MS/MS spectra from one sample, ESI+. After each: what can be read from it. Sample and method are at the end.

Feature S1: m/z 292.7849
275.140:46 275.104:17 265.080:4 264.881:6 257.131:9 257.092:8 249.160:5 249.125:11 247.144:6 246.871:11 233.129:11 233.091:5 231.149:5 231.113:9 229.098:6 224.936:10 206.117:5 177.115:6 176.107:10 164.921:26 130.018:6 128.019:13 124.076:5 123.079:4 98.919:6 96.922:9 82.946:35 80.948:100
Reads as inorganic or metal-containing ion. This scan alone may not settle the call. It comes off at 0.6 min.

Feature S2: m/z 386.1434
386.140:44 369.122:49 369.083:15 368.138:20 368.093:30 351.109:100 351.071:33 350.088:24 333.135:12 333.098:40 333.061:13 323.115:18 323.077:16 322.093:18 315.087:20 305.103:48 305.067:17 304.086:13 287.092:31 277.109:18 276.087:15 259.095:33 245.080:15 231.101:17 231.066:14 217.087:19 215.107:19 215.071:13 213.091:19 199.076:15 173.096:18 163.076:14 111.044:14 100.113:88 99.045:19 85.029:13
Ion formula C17H24NO9+; adduct and structure open. It comes off at 1.1 min.
Annotated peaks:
85.029: C4H5O2+
99.045: C5H7O2+
111.044: C6H7O2+
163.076: C10H11O2+
173.096: C12H13O+
199.076: C13H11O2+
213.091: C14H13O2+
215.107: C14H15O2+
217.087: C13H13O3+
231.101: C14H15O3+
276.087: C14H14NO5+
287.092: C16H15O5+
305.067: C15H13O7+
305.103: C16H17O6+
315.087: C17H15O6+
322.093: C15H16NO7+
323.077: C15H15O8+
333.098: C17H17O7+

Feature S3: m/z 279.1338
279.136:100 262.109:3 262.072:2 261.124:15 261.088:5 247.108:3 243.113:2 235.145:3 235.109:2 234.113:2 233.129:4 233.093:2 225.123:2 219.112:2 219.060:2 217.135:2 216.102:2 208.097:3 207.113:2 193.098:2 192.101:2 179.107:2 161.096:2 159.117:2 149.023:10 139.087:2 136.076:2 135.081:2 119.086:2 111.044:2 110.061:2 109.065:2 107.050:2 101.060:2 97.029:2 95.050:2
Likely formula C14H18N2O4 ([M+H]+, ion C14H19N2O4+). It comes off at 1.4 min.
Annotated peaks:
95.050: C6H7O+
97.029: C5H5O2+
101.060: C5H9O2+
107.050: C7H7O+
109.065: C7H9O+
110.061: C6H8NO+
111.044: C6H7O2+
119.086: C9H11+
135.081: C9H11O+
136.076: C8H10NO+
139.087: C7H11N2O+
149.023: C8H5O3+
159.117: C12H15+
161.096: C11H13O+
179.107: C11H15O2+
193.098: C10H13N2O2+
207.113: C11H15N2O2+
208.097: C11H14NO3+
216.102: C13H14NO2+
217.135: C13H17N2O+
219.112: C12H15N2O2+
225.123: C11H17N2O3+
233.093: C12H13N2O3+
233.129: C13H17N2O2+
234.113: C13H16NO3+
235.109: C12H15N2O3+
235.145: C13H19N2O2+
243.113: C14H15N2O2+
247.108: C13H15N2O3+
261.124: C14H17N2O3+
279.136: C14H19N2O4+ precursor

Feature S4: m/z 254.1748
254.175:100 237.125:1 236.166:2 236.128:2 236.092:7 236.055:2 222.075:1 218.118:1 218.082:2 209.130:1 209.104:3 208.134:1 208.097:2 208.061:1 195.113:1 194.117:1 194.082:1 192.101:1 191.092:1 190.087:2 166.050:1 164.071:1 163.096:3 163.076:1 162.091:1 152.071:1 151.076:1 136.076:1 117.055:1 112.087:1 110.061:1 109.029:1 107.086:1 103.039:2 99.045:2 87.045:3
Ion formula probably C14H24NO3+. The call may need more than this one scan. It comes off at 1.6 min.

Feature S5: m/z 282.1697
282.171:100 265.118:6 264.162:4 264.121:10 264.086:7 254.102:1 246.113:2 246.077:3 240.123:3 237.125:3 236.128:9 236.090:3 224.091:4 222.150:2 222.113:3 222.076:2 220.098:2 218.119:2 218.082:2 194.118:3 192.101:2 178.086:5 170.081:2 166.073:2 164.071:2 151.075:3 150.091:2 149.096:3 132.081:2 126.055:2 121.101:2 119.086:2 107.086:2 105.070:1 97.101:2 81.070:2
Likely formula C15H23NO4 ([M+H]+, ion C15H24NO4+). It comes off at 1.9 min.
Annotated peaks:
81.070: C6H9+
97.101: C7H13+
105.070: C8H9+
107.086: C8H11+
119.086: C9H11+
121.101: C9H13+
126.055: C6H8NO2+
132.081: C9H10N+
149.096: C10H13O+
150.091: C9H12NO+
151.075: C9H11O2+
164.071: C9H10NO2+
170.081: C8H12NO3+
178.086: C10H12NO2+
192.101: C11H14NO2+
194.118: C11H16NO2+
220.098: C12H14NO3+
222.113: C12H16NO3+
222.150: C13H20NO2+
224.091: C11H14NO4+
236.128: C13H18NO3+
240.123: C12H18NO4+
282.171: C15H24NO4+ precursor

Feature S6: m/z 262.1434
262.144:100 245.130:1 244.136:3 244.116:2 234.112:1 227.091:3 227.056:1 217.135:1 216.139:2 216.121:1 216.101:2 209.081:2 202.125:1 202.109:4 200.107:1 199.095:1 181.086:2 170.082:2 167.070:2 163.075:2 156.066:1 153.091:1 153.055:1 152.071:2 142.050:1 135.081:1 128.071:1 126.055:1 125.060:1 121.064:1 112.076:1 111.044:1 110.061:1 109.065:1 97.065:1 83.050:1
Ion formula C15H20NO3+; adduct and structure open. It comes off at 1.6 min.
Annotated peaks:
83.050: C5H7O+
97.065: C6H9O+
109.065: C7H9O+
110.061: C6H8NO+
111.044: C6H7O2+
112.076: C6H10NO+
121.064: C8H9O+
125.060: C7H9O2+
126.055: C6H8NO2+
128.071: C6H10NO2+
135.081: C9H11O+
142.050: C6H8NO3+
152.071: C8H10NO2+
153.055: C8H9O3+
153.091: C9H13O2+
156.066: C7H10NO3+
163.075: C10H11O2+
167.070: C9H11O3+
170.082: C8H12NO3+
181.086: C10H13O3+
200.107: C13H14NO+
216.101: C13H14NO2+
216.139: C14H18NO+
234.112: C13H16NO3+
262.144: C15H20NO3+ precursor

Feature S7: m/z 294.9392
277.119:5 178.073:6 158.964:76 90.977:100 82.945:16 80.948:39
Reads as inorganic or metal-containing ion. It comes off at 0.7 min.

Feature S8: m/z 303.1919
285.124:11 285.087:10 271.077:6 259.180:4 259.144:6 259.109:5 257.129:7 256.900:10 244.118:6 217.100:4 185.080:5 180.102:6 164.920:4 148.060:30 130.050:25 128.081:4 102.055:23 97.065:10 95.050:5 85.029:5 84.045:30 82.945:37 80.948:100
Small ions: 148.060 C5H10NO4+, 130.050 C5H8NO3+, 102.055 C4H8NO2+, 97.065 C6H9O+, 95.050 C6H7O+, 84.045 C4H6NO+. No formula scored well. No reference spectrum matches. It comes off at 0.6 min.

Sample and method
Source given for the study: environmental samples
Instrument: Q Exactive
Sample metadata: extract: solid phase extraction (PPL), methanol elution; material: seawater dissolved organic matter; setting: reef; method: C18 reverse phase, Q Exactive; depth (m): 10
Project: DOM samples from Aruba 2019
